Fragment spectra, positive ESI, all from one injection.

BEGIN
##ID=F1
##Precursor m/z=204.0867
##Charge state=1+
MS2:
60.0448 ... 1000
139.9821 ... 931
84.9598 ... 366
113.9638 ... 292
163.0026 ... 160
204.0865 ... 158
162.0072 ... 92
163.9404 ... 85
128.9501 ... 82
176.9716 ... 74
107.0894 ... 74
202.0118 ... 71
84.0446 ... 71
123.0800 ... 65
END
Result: Ion formula probably C8H14NO5+. This spectrum alone may not be enough to confirm it. Some main peaks are unassigned, so the spectrum may be mixed. RT 243 s.

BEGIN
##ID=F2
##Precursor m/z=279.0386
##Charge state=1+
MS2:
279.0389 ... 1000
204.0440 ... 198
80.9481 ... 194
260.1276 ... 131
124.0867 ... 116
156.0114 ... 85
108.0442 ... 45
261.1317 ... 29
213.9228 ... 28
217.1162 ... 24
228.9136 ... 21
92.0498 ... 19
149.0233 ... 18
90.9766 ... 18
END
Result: Small ions: 124.0867 C6H10N3+, 108.0442 C6H6NO+, 92.0498 C6H6N+. RT 246 s.

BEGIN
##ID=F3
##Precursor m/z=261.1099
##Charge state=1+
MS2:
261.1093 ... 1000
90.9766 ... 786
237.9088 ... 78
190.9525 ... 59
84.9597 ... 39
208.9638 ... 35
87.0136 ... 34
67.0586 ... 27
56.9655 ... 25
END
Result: Likely inorganic or metal-containing ion. Estimated probability 0.80. RT 249 s.

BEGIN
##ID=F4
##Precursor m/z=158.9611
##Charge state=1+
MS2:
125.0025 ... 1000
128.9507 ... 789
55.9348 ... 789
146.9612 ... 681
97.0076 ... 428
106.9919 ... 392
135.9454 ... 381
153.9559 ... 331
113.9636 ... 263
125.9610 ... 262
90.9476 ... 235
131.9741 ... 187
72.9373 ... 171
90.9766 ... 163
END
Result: Likely inorganic or metal-containing ion. Estimated probability 0.80. RT 252 s.

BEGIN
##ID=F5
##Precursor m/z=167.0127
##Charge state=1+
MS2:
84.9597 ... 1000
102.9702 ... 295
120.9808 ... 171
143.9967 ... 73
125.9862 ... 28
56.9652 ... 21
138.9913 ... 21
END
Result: Likely inorganic or metal-containing ion. Estimated probability 0.80. RT 244 s.

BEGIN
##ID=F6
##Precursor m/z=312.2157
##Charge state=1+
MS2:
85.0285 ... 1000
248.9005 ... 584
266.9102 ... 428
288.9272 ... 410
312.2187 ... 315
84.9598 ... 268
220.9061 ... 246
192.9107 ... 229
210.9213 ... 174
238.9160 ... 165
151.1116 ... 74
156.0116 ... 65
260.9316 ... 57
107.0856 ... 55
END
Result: Small ions: 151.1116 C10H15O+, 107.0856 C8H11+, 85.0285 C4H5O2+. RT 236 s.

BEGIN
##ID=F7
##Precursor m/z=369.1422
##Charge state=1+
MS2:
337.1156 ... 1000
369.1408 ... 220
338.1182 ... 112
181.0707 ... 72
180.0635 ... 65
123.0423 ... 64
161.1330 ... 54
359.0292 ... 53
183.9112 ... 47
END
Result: Likely formula C18H22N2O5 ([M+Na]+, ion C18H22N2NaO5+). This ion alone may not settle the call. Estimated probability 0.87. RT 251 s.
Fragment ions: 369.1408: C18H22N2NaO5+ (precursor); 337.1156: C17H18N2NaO4+ loss of CH4O; 180.0635: C7H11NNaO3+; 161.1330: C12H17+; 123.0423: C5H8NaO2+

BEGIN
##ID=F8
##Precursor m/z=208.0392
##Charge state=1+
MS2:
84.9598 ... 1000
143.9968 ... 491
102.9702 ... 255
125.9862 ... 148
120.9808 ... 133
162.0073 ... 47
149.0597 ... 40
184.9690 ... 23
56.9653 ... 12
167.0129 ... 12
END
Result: Reads as calcium adduct ion (CaC7H10N3O2+). Estimated probability 0.80. RT 252 s.

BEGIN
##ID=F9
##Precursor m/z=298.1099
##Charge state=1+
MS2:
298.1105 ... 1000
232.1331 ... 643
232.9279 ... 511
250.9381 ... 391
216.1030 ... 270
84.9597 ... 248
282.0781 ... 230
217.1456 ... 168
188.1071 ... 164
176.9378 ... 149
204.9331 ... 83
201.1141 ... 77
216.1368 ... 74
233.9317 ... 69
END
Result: Reads as calcium adduct ion (CaC8H24N3O4S+). Estimated probability 0.52. RT 233 s.

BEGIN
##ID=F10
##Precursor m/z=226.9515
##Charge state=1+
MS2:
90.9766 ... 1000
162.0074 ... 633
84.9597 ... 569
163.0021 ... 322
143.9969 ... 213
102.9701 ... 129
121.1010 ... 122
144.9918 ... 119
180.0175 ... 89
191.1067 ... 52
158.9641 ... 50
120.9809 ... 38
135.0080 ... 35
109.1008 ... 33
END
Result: Reads as salt cluster ion (C3HO4F3Na3+). Estimated probability 0.94. RT 244 s.

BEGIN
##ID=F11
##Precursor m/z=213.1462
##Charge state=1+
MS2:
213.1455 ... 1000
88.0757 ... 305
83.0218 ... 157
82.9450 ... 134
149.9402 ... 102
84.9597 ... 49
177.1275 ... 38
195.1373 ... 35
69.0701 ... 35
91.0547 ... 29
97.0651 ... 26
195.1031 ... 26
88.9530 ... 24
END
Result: Ion formula C10H22NaO3+; adduct and structure open. This ion alone may not settle the call. RT 244 s.

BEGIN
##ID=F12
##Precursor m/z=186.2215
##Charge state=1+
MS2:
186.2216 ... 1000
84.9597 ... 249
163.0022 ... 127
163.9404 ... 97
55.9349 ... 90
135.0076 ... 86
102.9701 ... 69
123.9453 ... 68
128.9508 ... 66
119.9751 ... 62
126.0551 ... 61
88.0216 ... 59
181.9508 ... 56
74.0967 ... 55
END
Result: Ion formula probably C12H28N+. This spectrum alone may not be enough to confirm it. RT 232 s.

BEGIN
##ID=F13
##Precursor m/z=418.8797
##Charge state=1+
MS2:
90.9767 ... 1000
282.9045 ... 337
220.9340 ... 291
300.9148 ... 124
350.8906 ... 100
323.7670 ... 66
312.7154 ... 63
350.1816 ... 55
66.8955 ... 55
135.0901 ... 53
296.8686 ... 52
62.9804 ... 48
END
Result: Likely inorganic or metal-containing ion. Estimated probability 0.80. RT 253 s.

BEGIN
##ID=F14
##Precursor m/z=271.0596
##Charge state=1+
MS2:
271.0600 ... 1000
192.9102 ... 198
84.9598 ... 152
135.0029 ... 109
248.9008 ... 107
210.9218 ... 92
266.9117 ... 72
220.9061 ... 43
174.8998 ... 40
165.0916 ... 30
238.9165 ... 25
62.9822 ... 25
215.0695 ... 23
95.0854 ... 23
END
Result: Ion formula probably C15H11O5+. This spectrum alone may not be enough to confirm it. RT 249 s.

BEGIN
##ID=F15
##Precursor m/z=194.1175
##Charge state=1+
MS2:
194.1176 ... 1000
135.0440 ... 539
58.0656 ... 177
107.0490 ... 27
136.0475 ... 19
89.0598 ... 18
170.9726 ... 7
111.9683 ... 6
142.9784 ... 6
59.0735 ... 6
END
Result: Tentatively (4-carboxyphenyl)methyl-trimethylazanium, C[N+](C)(C)Cc1ccc(C(=O)O)cc1 (C11H16NO2, [M]+). Estimated probability 0.58. RT 249 s.
Fragment ions: 194.1176: C11H16NO2+ (precursor); 135.0440: C8H7O2+ loss of C3H9N; 107.0490: C7H7O+ loss of C4H9NO; 58.0656: C3H8N+
Candidates for C11H16NO2 [M]+, with the chance of each: (4-carboxyphenyl)methyl-trimethylazanium, C[N+](C)(C)Cc1ccc(C(=O)O)cc1 (58%); (3-carboxyphenyl)methyl-trimethylazanium, C[N+](C)(C)Cc1cccc(C(=O)O)c1 (6%); other (36%)

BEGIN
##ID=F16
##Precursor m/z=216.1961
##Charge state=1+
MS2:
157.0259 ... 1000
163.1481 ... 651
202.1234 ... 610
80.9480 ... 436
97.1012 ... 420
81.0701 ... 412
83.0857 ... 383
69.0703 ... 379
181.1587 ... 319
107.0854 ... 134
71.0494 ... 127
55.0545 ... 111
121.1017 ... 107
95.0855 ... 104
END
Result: Ion formula C12H26NO2+; adduct and structure open. This scan alone may not settle the call. Estimated probability 0.95. RT 243 s.
Fragment ions: 181.1587: C12H21O+ loss of H2O + NH3; 163.1481: C12H19+ loss of 2 H2O + NH3; 121.1017: C9H13+ loss of C3H13NO2; 107.0854: C8H11+; 97.1012: C7H13+; 95.0855: C7H11+; 83.0857: C6H11+; 81.0701: C6H9+; 71.0494: C4H7O+; 69.0703: C5H9+; 55.0545: C4H7+

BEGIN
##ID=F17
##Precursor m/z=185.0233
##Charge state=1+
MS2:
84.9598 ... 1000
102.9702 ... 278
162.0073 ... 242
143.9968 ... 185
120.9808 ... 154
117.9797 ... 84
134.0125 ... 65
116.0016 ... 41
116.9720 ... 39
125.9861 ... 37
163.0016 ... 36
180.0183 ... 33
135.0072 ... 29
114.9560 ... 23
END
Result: Reads as calcium adduct ion (CaC5H9N2O3+). Estimated probability 0.93. RT 252 s.

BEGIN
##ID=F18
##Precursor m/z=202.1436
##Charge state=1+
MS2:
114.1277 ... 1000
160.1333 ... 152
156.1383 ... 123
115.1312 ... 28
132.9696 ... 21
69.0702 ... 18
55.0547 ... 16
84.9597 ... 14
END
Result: Likely N-Acetylaminooctanoic acid, CCCCCCC(NC(C)=O)C(=O)O (C10H19NO3, [M+H]+). Class: Carboxylic acids and derivatives. Estimated probability 0.73. RT 232 s.
Fragment ions: 160.1333: C8H18NO2+ loss of C2H2O; 156.1383: C9H18NO+ loss of CH2O2; 114.1277: C7H16N+ loss of C3H4O3
Candidates for C10H19NO3 [M+H]+, with the chance of each: N-Acetylaminooctanoic acid, CCCCCCC(NC(C)=O)C(=O)O (73%); other (27%)

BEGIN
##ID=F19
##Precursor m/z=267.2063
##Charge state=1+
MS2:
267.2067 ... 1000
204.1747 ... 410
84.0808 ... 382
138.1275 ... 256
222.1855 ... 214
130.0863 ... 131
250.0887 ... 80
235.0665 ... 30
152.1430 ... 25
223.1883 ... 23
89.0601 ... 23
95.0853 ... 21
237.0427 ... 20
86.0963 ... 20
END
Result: Tentatively 2-amino-6-(2-pentylpyrrol-1-yl)hexanoic acid, CCCCCc1cccn1CCCCC(N)C(=O)O (C15H26N2O2, [M+H]+). Estimated probability 0.64. RT 251 s.
Fragment ions: 267.2067: C15H27N2O2+ (precursor); 222.1855: C14H24NO+ loss of CH3NO; 204.1747: C14H22N+ loss of CH5NO2; 152.1430: C10H18N+; 138.1275: C9H16N+; 130.0863: C6H12NO2+; 95.0853: C7H11+; 86.0963: C5H12N+; 84.0808: C5H10N+
Candidates for C15H26N2O2 [M+H]+, with the chance of each: 2-amino-6-(2-pentylpyrrol-1-yl)hexanoic acid, CCCCCc1cccn1CCCCC(N)C(=O)O (64%); CCCC=CCC=CC=NCCCCC(N)C(=O)O (in silico) (3%); other (33%)

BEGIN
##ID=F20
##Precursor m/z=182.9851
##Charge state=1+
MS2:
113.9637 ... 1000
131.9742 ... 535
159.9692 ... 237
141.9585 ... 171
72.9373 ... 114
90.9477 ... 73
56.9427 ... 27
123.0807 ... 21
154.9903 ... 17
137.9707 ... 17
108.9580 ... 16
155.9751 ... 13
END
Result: Likely inorganic or metal-containing ion. Estimated probability 0.80. RT 241 s.

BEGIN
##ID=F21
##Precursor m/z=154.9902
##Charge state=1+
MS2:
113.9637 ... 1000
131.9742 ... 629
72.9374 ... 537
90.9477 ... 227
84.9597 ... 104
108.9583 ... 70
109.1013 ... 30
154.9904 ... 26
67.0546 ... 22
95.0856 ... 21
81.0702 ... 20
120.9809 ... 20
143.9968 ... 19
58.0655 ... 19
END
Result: Likely inorganic or metal-containing ion. Estimated probability 0.80. RT 233 s.

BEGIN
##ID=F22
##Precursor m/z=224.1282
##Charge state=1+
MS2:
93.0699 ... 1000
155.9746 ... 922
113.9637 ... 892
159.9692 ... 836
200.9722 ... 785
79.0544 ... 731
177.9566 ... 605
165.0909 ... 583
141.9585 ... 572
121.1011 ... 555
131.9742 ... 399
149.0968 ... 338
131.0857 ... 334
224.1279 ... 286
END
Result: Ion formula C12H18NO3+; adduct and structure open. This scan alone may not settle the call. Some main peaks are unassigned, so the spectrum may be mixed. RT 250 s.

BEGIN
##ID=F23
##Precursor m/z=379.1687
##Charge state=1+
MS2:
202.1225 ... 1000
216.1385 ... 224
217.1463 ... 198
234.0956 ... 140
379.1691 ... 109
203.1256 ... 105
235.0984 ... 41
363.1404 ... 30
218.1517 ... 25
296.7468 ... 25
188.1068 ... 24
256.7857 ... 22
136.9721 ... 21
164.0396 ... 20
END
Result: Ion formula probably C19H27N2O4S+. This scan alone may not settle the call. Estimated probability 0.87. RT 229 s.
Fragment ions: 379.1691: C19H27N2O4S+ (precursor); 234.0956: C13H16NOS+; 217.1463: C14H19NO+•; 216.1385: C14H18NO+; 202.1225: C13H16NO+
Candidates for C19H28N2O5S [M+H-H2O]+, with the chance of each: CC(C)(CO)C(O)C(=O)NCCC(=O)NCCSC(=O)Cc1ccccc1 (in silico) (11%); other (89%)

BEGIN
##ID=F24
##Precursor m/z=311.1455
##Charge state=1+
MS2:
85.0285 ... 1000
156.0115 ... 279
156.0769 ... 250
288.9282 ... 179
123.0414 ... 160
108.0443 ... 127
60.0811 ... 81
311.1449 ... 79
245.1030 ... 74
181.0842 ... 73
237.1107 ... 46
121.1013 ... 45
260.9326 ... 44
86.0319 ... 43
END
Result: Ion formula probably C14H24NaO6+. This spectrum alone may not be enough to confirm it. Estimated probability 0.68. RT 232 s.
Fragment ions: 311.1449: C14H24NaO6+ (precursor); 237.1107: C11H18NaO4+ loss of C3H6O2; 181.0842: C8H14NaO3+; 123.0414: C5H8NaO2+; 121.1013: C9H13+; 85.0285: C4H5O2+

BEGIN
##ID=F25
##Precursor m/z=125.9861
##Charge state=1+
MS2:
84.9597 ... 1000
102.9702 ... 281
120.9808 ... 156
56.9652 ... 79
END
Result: Reads as calcium adduct ion (CaC3H4NO2+). Estimated probability 0.65. RT 231 s.

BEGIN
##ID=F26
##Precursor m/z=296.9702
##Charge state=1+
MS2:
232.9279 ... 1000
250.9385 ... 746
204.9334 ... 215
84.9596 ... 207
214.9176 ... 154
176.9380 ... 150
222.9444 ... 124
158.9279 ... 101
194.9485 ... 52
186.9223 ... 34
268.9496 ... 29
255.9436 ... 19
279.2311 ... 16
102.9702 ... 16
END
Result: Likely inorganic or metal-containing ion. Estimated probability 0.80. RT 229 s.

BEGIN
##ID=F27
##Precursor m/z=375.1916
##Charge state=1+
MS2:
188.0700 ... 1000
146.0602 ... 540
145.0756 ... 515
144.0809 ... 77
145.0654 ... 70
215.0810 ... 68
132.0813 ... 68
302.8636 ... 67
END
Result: Ion formula probably C20H27N2O5+. Estimated probability 0.65. RT 231 s.
Fragment ions: 215.0810: C12H11N2O2+; 188.0700: C11H10NO2+; 146.0602: C9H8NO+; 145.0756: C9H9N2+; 145.0654: C10H9O+; 144.0809: C10H10N+; 132.0813: C9H10N+
Candidates for C20H26N2O5 [M+H]+, with the chance of each: O=C(O)CCCCCCCC(=O)NC(Cc1c[nH]c2ccccc12)C(=O)O (in silico) (14%); other (86%)

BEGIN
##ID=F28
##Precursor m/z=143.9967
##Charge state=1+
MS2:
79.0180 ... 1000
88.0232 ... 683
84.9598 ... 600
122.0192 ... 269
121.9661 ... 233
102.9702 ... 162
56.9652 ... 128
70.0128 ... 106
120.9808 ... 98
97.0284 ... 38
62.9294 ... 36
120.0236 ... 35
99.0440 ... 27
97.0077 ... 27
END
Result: Likely inorganic or metal-containing ion. This scan alone may not settle the call. Estimated probability 0.78. RT 244 s.

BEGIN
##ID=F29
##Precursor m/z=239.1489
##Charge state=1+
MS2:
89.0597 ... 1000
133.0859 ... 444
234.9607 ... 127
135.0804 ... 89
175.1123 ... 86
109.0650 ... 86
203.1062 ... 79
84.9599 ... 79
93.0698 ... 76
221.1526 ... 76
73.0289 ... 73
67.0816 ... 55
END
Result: Tentatively pentaethylene glycol, OCCOCCOCCOCCOCCO (C10H22O6, [M+H]+). Estimated probability 0.56. RT 236 s.
Fragment ions: 135.0804: C9H11O+; 133.0859: C6H13O3+; 109.0650: C7H9O+; 93.0698: C7H9+; 89.0597: C4H9O2+; 73.0289: C3H5O2+
Candidates for C10H22O6 [M+H]+, with the chance of each: pentaethylene glycol, OCCOCCOCCOCCOCCO (56%); other (44%)
